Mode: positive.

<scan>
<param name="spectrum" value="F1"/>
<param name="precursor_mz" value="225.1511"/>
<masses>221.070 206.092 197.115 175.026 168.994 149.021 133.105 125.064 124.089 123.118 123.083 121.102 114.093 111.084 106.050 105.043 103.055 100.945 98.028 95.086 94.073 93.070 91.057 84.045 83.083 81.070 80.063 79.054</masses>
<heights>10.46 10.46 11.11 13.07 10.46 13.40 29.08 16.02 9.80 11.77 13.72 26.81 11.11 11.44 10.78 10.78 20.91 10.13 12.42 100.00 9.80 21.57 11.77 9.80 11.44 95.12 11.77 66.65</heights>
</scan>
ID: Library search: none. Formula: undetermined. Small ions: 123.118 C9H15+, 121.102 C9H13+. Retention 157 s.

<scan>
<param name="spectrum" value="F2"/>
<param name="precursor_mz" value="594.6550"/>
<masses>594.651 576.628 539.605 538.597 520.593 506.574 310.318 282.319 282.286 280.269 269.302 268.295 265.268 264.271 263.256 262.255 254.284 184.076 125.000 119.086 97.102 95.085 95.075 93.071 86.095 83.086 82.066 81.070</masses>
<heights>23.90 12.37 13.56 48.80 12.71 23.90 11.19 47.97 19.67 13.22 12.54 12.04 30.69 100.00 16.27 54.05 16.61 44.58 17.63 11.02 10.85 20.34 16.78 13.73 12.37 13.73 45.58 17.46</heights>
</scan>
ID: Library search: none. Formula: undetermined. Small ions: 119.086 C9H11+, 97.102 C7H13+, 86.095 C5H12N+, 83.086 C6H11+, 82.066 C5H8N+. Retention 403 s.

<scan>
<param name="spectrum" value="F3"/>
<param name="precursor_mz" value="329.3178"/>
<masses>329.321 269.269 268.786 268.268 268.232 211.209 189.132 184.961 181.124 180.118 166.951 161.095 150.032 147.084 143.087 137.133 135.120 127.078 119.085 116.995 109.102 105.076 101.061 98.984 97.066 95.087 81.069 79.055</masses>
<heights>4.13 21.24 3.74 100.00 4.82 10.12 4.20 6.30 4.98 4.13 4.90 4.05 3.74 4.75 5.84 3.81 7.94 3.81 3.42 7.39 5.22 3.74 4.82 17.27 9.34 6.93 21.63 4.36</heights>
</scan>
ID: Best ion formula, uncertain: C19H41N2O2+. Some main peaks are unassigned, so the spectrum may be mixed. Retention 165 s.

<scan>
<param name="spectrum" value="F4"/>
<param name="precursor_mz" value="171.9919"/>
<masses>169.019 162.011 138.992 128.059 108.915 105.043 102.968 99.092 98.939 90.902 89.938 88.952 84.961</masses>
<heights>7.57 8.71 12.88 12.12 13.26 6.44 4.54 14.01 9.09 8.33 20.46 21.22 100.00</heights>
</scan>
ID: Likely inorganic or metal-containing ion. A better scan would help confirm this. Retention 83 s.

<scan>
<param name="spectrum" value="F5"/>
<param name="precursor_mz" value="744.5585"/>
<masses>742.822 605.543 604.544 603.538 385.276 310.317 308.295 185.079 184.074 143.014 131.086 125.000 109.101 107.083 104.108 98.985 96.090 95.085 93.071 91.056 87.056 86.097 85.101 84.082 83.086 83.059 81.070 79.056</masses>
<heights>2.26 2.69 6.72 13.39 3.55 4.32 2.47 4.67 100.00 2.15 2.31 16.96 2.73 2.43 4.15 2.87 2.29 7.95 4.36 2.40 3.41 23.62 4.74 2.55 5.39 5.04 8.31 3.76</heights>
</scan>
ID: Best ion formula, uncertain: C41H79NO8P+. A better scan would help confirm this. Retention 434 s.
Assigned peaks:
81.070: C6H9+
83.086: C6H11+
85.101: C6H13+
86.097: C5H12N+
93.071: C7H9+
95.085: C7H11+
104.108: C5H14NO+
603.538: C39H71O4+
604.544: C35H75NO4P+

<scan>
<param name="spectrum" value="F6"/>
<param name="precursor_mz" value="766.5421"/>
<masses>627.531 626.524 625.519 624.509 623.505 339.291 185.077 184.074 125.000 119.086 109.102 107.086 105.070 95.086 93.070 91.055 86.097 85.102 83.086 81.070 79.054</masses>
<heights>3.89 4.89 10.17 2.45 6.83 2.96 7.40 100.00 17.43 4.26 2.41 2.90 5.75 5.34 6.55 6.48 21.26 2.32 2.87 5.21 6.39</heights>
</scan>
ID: Best ion formula, uncertain: C43H77NO8P+. A better scan would help confirm this. Retention 347 s.
Assigned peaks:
79.054: C6H7+
81.070: C6H9+
86.097: C5H12N+
91.055: C7H7+
93.070: C7H9+
95.086: C7H11+
105.070: C8H9+
119.086: C9H11+
625.519: C41H69O4+

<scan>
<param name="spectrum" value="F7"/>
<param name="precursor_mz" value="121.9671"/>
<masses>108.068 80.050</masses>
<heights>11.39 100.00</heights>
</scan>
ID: Likely inorganic or metal-containing ion. A better scan would help confirm this. Retention 454 s.

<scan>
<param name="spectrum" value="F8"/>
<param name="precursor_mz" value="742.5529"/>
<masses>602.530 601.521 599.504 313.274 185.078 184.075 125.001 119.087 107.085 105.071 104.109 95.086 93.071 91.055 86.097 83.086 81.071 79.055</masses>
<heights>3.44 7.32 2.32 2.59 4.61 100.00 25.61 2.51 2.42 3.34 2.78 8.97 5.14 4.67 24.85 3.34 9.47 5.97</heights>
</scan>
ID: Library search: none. Formula: undetermined. Small ions: 95.086 C7H11+, 93.071 C7H9+, 86.097 C5H12N+, 81.071 C6H9+, 79.055 C6H7+. Retention 353 s.

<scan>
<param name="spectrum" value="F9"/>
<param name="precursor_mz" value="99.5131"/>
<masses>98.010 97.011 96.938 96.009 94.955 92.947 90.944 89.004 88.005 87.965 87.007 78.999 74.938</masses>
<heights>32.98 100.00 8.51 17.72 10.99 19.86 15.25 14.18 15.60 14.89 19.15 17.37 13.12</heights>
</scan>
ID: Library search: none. Formula: undetermined. Retention 537 s.

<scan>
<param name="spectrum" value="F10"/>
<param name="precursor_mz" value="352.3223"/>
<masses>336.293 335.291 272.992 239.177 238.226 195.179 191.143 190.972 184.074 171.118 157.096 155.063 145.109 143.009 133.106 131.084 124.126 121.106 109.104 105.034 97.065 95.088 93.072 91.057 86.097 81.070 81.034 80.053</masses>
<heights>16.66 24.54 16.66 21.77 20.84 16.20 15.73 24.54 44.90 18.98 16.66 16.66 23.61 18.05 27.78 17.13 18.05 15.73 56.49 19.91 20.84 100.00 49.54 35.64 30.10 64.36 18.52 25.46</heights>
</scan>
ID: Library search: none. Formula: undetermined. Small ions: 86.097 C5H12N+, 81.070 C6H9+. Retention 218 s.

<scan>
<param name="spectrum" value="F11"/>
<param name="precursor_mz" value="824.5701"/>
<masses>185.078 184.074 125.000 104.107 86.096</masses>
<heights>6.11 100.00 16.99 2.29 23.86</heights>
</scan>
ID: Best ion formula, uncertain: C44H84NNaO9P+. This ion alone may not settle the call. Retention 299 s.
Assigned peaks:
86.096: C5H12N+

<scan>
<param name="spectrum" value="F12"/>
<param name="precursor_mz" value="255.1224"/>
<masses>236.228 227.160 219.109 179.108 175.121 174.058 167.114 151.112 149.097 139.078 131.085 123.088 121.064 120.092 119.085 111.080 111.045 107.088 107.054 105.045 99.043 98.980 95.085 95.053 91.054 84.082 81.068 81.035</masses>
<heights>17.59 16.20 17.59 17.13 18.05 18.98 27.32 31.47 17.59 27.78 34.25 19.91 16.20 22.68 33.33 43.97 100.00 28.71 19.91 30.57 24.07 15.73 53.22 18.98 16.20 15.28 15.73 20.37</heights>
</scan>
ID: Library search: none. Formula: undetermined. Small ions: 149.097 C10H13O+, 131.085 C10H11+, 119.085 C9H11+, 84.082 C5H10N+. Retention 144 s.

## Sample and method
Sample origin: Mus musculus
MS platform: maXis
Sample: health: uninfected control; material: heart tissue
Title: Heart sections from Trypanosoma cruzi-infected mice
